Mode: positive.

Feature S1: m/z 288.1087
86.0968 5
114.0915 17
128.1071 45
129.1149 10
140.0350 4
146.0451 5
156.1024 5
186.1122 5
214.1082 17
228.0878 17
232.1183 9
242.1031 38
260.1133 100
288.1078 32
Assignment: Ion formula probably C12H18NO7+. (p = 0.79). Retention 262 s.
Peak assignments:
86.0968 = C5H12N+
114.0915 = C6H12NO+ (loss of C6H6O6)
128.1071 = C7H14NO+ (loss of C5H4O6)
140.0350 = C6H6NO3+ (loss of C6H12O4)
146.0451 = C5H8NO4+ (loss of C7H10O3)
156.1024 = C8H14NO2+ (loss of C4H4O5)
186.1122 = C9H16NO3+ (loss of C3H2O4)
214.1082 = C10H16NO4+ (loss of C2H2O3)
228.0878 = C10H14NO5+ (loss of C2H4O2)
232.1183 = C10H18NO5+ (loss of C2O2)
242.1031 = C11H16NO5+ (loss of CH2O2)
260.1133 = C11H18NO6+ (loss of CO)
288.1078 = C12H18NO7+ (precursor)

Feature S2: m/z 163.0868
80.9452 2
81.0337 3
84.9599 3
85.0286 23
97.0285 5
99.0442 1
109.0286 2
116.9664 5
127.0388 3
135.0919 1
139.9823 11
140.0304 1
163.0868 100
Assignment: Ion formula probably C9H11N2O+. This spectrum alone may not be enough to confirm it. Retention 214 s.

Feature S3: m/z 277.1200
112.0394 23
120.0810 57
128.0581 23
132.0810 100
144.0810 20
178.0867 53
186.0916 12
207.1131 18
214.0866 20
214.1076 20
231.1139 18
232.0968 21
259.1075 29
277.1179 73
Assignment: Likely formula C14H16N2O4 ([M+H]+, ion C14H17N2O4+). (p = 0.75). Retention 259 s.
Peak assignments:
112.0394 = C5H6NO2+ (loss of C9H11NO2)
120.0810 = C8H10N+ (loss of C6H7NO4)
132.0810 = C9H10N+ (loss of C5H7NO4)
144.0810 = C10H10N+ (loss of C4H7NO4)
178.0867 = C10H12NO2+ (loss of C4H5NO2)
186.0916 = C12H12NO+ (loss of C2H5NO3)
207.1131 = C11H15N2O2+ (loss of C3H2O2)
214.0866 = C13H12NO2+ (loss of CH5NO2)
231.1139 = C13H15N2O2+ (loss of CH2O2)
232.0968 = C13H14NO3+ (loss of CH3NO)
259.1075 = C14H15N2O3+ (loss of H2O)
277.1179 = C14H17N2O4+ (precursor)

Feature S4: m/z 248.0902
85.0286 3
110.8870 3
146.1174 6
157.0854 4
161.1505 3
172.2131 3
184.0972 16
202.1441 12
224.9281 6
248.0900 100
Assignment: Ion formula probably C11H15NNaO4+. This scan alone may not settle the call. Retention 262 s.

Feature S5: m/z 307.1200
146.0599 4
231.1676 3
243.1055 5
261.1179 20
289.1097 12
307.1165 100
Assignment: Mass differences fit H2O to 289.1097, CH2O2 + H2O to 243.1055. Retention 236 s.

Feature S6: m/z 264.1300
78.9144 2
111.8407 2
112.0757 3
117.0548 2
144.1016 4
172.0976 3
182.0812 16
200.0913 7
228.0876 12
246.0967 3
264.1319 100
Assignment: Ion formula probably C11H19N3NaO3+. This ion alone may not settle the call. (p = 0.69). Retention 240 s.
Peak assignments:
112.0757 = C6H10NO+ (loss of C5H9N2NaO2)
117.0548 = C5H9O3+ (loss of C6H10N3Na)
144.1016 = C7H14NO2+ (loss of C4H5N2NaO)
172.0976 = C8H14NO3+ (loss of C3H5N2Na)
182.0812 = C9H12NO3+ (loss of C2H7N2Na)
264.1319 = C11H19N3NaO3+ (precursor)

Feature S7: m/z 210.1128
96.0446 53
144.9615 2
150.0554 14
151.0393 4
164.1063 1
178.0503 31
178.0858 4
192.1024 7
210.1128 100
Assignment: Likely formula C11H15NO3 ([M+H]+, ion C11H16NO3+). (p = 0.72). Retention 261 s.
Peak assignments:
96.0446 = C5H6NO+ (loss of C6H10O2)
150.0554 = C8H8NO2+ (loss of C3H8O)
151.0393 = C8H7O3+ (loss of C3H9N)
178.0858 = C10H12NO2+ (loss of CH4O)
192.1024 = C11H14NO2+ (loss of H2O)
210.1128 = C11H16NO3+ (precursor)
Chance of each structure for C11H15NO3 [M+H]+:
CCC(C)C(C(=O)O)n1ccccc1=O (in silico) 0.05
4-methyl-2-(2-oxo-1-pyridinyl)pentanoic acid, CC(C)CC(C(=O)O)n1ccccc1=O 0.05
something else 0.90

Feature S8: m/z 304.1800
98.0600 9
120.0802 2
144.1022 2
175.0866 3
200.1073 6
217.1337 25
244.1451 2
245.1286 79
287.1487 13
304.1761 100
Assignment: [M+H]+ of C15H21N5O2; a weak lead is N=C(N)NCCCC1NC(=O)C(Cc2ccccc2)NC1=O or something close to it. Likely class: Carboxylic acids and derivatives. (p = 0.66). Retention 248 s.
Peak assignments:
98.0600 = C5H8NO+
200.1073 = C13H14NO+ (loss of C2H8N4O)
217.1337 = C13H17N2O+ (loss of C2H5N3O)
245.1286 = C14H17N2O2+ (loss of CH5N3)
287.1487 = C15H19N4O2+ (loss of NH3)
304.1761 = C15H22N5O2+ (precursor)
Chance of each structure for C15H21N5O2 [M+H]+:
N=C(N)NCCCC1NC(=O)C(Cc2ccccc2)NC1=O 0.66
something else 0.34

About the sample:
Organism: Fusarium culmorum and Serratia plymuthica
MS platform: Q-Exactive
Preparation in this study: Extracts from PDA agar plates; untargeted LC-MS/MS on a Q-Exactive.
Sample: medium: PDA agar; treatment: co-culture interaction zone
Title: Fusarium - Serratia Interaction
Keywords: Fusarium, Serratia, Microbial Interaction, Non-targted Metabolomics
